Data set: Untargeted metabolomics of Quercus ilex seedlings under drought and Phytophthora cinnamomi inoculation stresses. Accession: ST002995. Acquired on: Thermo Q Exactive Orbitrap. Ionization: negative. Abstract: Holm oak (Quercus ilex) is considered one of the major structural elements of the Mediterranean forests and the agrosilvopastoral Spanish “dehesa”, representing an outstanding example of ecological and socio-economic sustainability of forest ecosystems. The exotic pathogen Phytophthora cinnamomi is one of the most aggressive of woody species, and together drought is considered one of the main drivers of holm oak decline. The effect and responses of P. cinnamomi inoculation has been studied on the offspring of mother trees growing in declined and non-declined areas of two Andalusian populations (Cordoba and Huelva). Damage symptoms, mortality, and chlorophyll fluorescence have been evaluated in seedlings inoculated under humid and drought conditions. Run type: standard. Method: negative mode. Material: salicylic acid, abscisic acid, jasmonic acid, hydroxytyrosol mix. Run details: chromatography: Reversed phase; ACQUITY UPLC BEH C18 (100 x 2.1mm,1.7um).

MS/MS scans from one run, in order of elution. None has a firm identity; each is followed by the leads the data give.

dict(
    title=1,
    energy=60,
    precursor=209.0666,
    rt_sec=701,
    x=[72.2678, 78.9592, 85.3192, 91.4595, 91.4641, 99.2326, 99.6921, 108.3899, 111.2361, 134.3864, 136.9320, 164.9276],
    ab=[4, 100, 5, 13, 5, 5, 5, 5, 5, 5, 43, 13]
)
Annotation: Ion formula probably C7H13O7-. Much of the strong signal is not assigned to this ion.

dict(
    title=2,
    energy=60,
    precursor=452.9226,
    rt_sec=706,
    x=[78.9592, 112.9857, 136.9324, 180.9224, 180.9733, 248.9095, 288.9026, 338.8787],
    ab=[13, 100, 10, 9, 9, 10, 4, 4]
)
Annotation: Reads as inorganic or metal-containing ion. (p = 0.80)

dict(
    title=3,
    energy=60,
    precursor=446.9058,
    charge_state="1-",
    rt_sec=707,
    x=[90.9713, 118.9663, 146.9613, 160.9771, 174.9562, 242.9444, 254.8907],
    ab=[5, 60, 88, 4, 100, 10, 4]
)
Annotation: Reads as inorganic or metal-containing ion. (p = 0.80)

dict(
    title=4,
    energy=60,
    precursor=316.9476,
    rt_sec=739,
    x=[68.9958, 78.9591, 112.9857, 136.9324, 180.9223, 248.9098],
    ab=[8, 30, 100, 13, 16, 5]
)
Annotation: Reads as inorganic or metal-containing ion. (p = 0.80)

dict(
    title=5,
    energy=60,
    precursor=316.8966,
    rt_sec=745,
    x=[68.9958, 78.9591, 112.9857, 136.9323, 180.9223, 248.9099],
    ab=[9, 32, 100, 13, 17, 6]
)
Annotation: Reads as inorganic or metal-containing ion. (p = 0.80) The spectrum may be mixed.

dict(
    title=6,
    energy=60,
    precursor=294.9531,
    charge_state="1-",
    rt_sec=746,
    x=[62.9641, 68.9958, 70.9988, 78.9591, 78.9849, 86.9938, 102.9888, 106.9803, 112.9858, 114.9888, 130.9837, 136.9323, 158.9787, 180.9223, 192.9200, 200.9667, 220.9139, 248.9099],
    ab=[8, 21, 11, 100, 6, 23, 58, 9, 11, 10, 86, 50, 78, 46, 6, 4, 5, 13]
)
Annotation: Reads as inorganic or metal-containing ion. (p = 0.80)

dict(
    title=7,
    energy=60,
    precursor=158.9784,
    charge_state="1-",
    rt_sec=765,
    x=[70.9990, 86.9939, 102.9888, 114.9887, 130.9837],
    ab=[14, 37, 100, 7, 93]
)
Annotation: Reads as magnesium adduct ion (MgC3H3O6-). (p = 0.86)

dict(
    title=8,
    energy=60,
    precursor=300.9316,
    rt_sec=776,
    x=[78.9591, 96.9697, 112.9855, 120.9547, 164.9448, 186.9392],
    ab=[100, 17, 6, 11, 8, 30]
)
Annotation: Reads as inorganic or metal-containing ion. (p = 0.80)

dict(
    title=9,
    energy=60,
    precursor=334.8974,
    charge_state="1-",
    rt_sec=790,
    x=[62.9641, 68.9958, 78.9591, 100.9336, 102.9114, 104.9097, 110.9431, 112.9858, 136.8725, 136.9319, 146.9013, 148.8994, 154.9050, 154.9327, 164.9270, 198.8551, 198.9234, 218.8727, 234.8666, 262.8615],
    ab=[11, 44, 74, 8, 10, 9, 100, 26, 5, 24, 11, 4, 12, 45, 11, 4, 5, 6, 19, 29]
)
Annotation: Reads as inorganic or metal-containing ion. (p = 0.65)

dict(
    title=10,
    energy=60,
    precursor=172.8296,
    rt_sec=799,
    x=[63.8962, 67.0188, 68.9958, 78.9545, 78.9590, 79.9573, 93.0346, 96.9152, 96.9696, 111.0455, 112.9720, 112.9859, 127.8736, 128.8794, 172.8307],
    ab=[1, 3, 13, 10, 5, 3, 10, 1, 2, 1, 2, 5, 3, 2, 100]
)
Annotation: Not annotated.

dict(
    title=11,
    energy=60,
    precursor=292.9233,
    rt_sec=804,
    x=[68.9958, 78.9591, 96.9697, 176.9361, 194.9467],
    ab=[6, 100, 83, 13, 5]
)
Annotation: Reads as inorganic or metal-containing ion. (p = 0.80)

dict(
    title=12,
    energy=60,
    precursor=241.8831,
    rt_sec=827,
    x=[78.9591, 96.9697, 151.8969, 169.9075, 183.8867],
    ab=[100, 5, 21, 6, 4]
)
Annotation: Reads as inorganic or metal-containing ion. (p = 0.80) The spectrum may be mixed.

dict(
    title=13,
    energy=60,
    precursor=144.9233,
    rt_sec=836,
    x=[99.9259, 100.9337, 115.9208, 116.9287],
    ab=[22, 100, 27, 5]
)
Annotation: Reads as inorganic or metal-containing ion. (p = 0.80)

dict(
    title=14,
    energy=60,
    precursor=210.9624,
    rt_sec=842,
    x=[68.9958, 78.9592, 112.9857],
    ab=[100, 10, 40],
    ion=["CH2NaO2-", "O3P-", "C2H2NaO4- (H3PO4 lost)"]
)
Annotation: Ion formula probably C2H5NaO8P-. This ion alone may not settle the call. (p = 0.85)

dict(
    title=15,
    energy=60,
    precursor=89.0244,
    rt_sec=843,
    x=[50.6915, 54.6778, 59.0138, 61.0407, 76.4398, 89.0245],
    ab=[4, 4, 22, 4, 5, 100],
    ion=["", "", "C2H3O2- (CH2O lost)", "", "", "precursor"]
)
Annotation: C3H5O3-; most likely C3H6O3 as [M-H]-. No structure assigned. A better scan would help confirm this. (p = 0.89).
Candidates for C3H6O3 [M-H]-, with the chance of each: 3-hydroxypropionic acid, O=C(O)CCO 0.27; Dihydroxyacetone, O=C(CO)CO 0.05; Methoxyacetic acid, COCC(=O)O 0.05; none of these 0.63

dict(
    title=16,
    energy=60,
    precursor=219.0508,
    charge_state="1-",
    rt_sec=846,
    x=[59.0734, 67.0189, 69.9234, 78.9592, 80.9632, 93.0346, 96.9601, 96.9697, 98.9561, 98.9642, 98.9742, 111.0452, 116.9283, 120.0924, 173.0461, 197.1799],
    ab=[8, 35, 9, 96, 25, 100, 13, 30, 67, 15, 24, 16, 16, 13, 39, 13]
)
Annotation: The ion is C8H11O7-. Much of the strong signal is not assigned to this ion.

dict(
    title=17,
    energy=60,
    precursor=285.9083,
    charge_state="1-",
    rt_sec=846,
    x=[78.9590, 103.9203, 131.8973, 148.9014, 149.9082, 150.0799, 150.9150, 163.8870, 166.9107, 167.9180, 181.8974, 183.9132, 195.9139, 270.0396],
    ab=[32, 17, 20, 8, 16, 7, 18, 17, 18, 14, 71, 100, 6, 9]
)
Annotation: Reads as inorganic or metal-containing ion. (p = 0.80)

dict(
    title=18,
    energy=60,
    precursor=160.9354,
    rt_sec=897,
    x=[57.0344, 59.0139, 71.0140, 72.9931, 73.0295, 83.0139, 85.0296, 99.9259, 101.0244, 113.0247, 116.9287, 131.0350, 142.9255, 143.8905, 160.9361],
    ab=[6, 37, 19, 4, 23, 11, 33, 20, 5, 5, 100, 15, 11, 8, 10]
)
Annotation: Reads as inorganic or metal-containing ion. (p = 0.80) The spectrum may be mixed.
